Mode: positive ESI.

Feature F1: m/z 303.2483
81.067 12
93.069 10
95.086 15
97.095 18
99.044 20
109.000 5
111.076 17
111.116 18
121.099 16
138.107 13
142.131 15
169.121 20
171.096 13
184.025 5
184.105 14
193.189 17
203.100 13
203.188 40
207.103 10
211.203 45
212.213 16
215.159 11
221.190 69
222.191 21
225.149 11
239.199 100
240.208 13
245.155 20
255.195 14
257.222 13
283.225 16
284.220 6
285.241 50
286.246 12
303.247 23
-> Losses from the precursor: H2O to 285.241. Tentative formulas, best first: C17H35O4+ (score 0.59, explains 50%). If right, neutral C17H34O4, [M+H]+. Under C17H35O4+: fragments: 285.241 C17H33O3+, 255.195 C15H27O3+, 239.199 C15H27O2+, 221.190 C15H25O+, 111.116 C8H15+, 99.044 C5H7O2+, 95.086 C7H11+, 93.069 C7H9+. Observed at 359 s.

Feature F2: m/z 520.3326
109.052 2
151.045 3
184.072 100 C5H15NO4P+
185.072 5
207.097 2
207.129 2
227.135 3
227.164 3
231.117 4
235.090 2
239.122 3
249.083 3
249.112 3
255.166 2
263.209 4
267.155 4
272.124 2
277.170 3
279.198 2
287.122 2
305.141 3
307.142 2
310.119 3
337.225 2
337.269 2
417.233 2
419.267 2
459.318 2
483.288 2
489.343 2
501.312 3
503.351 2
517.282 3
518.265 3
518.330 2
520.339 58 C26H51NO7P+ precursor
-> Tentatively the lipid LPC 18:2 (C26H50NO7P, [M+H]+). This scan alone may not settle the call. Confidence 0.56. Observed at 340 s.

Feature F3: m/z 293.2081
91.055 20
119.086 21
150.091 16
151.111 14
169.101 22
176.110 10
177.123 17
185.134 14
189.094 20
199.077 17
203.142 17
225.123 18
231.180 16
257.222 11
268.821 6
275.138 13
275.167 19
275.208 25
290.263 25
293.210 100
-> Fragments with one fitting formula: 119.086 C9H11+, 91.055 C7H7+. Observed at 340 s.

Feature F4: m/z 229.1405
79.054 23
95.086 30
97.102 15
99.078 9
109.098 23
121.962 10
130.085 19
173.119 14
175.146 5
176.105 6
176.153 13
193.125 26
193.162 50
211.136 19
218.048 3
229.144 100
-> Losses from the precursor: C5H8O4 to 97.102. Observed at 271 s.

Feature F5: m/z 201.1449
103.078 3
104.079 2
127.111 12 C8H15O+ loss of C3H6O2
193.039 2
201.148 100 C11H21O3+ precursor
-> Best ion formula, uncertain: C11H21O3+. Another ion of the same compound would help confirm this. Confidence 0.85. Observed at 260 s.

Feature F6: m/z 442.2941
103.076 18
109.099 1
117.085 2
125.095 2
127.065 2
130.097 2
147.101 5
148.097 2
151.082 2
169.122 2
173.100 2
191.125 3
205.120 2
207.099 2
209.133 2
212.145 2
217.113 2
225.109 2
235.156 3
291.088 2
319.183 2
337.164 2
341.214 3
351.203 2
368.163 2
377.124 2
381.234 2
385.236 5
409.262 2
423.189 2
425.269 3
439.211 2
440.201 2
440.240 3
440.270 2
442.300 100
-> Losses from the precursor: NH3 to 425.269. Fragments with one fitting formula: 148.097 C6H14NO3+. Observed at 243 s.

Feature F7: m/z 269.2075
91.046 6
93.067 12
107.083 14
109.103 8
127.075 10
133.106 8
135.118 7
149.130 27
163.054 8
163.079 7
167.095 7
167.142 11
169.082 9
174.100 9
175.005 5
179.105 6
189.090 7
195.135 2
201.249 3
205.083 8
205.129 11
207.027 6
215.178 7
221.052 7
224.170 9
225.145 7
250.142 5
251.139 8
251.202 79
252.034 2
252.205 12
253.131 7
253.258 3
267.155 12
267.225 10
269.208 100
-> Fragments with one fitting formula: 135.118 C10H15+, 109.103 C8H13+. Observed at 281 s.

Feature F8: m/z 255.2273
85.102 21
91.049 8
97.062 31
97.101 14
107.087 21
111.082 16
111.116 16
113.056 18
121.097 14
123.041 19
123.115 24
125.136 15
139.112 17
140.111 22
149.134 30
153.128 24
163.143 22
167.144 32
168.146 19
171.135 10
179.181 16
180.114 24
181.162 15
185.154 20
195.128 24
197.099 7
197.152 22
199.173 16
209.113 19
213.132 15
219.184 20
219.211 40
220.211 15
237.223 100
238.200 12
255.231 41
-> Unassigned. Observed at 346 s.

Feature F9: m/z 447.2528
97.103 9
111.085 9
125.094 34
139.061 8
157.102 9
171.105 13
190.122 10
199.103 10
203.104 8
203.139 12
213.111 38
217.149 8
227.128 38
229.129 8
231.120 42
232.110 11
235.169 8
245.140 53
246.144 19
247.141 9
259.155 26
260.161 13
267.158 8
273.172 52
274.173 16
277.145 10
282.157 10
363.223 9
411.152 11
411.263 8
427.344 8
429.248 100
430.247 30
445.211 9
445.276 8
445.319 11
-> Losses from the precursor: H2O to 429.248. Fragments with one fitting formula: 157.102 C12H13+, 97.103 C7H13+. Observed at 302 s.

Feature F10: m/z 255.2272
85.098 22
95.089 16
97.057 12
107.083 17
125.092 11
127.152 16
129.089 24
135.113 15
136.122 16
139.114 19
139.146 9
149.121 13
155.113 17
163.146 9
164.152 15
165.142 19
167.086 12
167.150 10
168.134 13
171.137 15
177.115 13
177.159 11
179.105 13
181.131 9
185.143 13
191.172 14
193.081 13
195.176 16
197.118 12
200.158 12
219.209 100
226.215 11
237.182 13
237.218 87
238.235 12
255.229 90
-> Losses from the precursor: H2O to 237.218, 2 H2O to 219.209. Observed at 346 s.

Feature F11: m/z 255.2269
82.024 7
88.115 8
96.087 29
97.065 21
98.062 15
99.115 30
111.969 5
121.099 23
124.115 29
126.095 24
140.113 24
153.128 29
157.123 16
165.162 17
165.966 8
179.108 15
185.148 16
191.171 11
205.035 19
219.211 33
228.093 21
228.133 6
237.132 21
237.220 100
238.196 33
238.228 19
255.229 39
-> Losses from the precursor: H2O to 237.220. Observed at 344 s.

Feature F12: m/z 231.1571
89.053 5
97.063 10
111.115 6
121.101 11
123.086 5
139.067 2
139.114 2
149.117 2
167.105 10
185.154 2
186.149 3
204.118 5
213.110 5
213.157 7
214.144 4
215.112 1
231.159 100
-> Best ion formula, uncertain: C12H23O4+. Observed at 288 s.

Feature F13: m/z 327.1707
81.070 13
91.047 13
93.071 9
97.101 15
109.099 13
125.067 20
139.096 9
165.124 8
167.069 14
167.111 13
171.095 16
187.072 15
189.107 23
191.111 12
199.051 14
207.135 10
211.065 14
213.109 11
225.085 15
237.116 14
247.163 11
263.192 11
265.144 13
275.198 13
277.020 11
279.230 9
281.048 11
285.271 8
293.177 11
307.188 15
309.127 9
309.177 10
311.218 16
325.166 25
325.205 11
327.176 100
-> Fragments with one fitting formula: 97.101 C7H13+, 93.071 C7H9+, 81.070 C6H9+. Observed at 269 s.

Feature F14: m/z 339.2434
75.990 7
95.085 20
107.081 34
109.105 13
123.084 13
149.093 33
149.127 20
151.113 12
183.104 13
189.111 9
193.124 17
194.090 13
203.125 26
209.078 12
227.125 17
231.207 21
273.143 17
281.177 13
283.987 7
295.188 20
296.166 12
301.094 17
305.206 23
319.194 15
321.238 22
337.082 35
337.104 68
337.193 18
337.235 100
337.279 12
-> Losses from the precursor: H2O to 321.238. Fragments with one fitting formula: 151.113 C10H15O+, 149.127 C6H17N2O2+. Observed at 338 s.

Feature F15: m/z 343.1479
105.033 19 C7H5O+
106.036 1
143.106 1
163.076 100 C10H11O2+
164.077 13
221.113 1
296.230 2
307.266 1
309.267 1
341.240 1
-> [M+H]+ of C20H22O5; best candidate, uncertain: Di(propylene glycol) dibenzoate, CC(COCC(C)OC(=O)c1ccccc1)OC(=O)c1ccccc1. Class: Benzene and substituted derivatives. Confidence 0.61. Observed at 365 s.
Chance of each structure for C20H22O5 [M+H]+: Di(propylene glycol) dibenzoate, CC(COCC(C)OC(=O)c1ccccc1)OC(=O)c1ccccc1: 0.61 | 2-(2-benzoyloxypropoxy)propyl benzoate, CC(COC(=O)c1ccccc1)OCC(C)OC(=O)c1ccccc1: 0.11 | 3-(3-benzoyloxypropoxy)propyl benzoate, O=C(OCCCOCCCOC(=O)c1ccccc1)c1ccccc1: 0.10 | 2-(1-benzoyloxypropan-2-yloxy)propyl benzoate, CC(COC(=O)c1ccccc1)OC(C)COC(=O)c1ccccc1: 0.09 | other: 0.09

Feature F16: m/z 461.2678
91.058 1
97.101 6 C7H13+
125.097 14 C8H13O+
126.101 2
135.078 2
153.090 9 C9H13O2+
171.102 19 C9H15O3+
171.139 6 C10H19O2+
172.105 3
189.111 15 C9H17O4+
190.118 2
191.120 1
193.077 1
199.135 3
209.112 2
211.170 2
217.142 21 C11H21O4+
227.127 71 C12H19O4+
228.132 10
241.119 1
245.076 2
245.139 100 C12H21O5+
246.143 10
259.153 2
273.170 69 C14H25O5+
274.172 13
275.168 2
291.217 2
301.255 1
397.224 5 C21H33O7+ loss of C2H8O2
415.232 4 C21H35O8+ loss of C2H6O
443.263 67 C23H39O8+ loss of H2O
444.271 15
445.259 4
446.271 2
459.299 1
-> Ion C23H41O9+, likely [M+H]+ of C23H40O9; structure open. Confidence 0.73. Observed at 315 s.

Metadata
Species: Mus musculus
MS platform: maXis
Preparation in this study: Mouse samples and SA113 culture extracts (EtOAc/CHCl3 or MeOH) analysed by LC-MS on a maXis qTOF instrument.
Run details: group: G1
Project: Staphylococcus aureus SA113 - Mice atopic dermatitis experiments
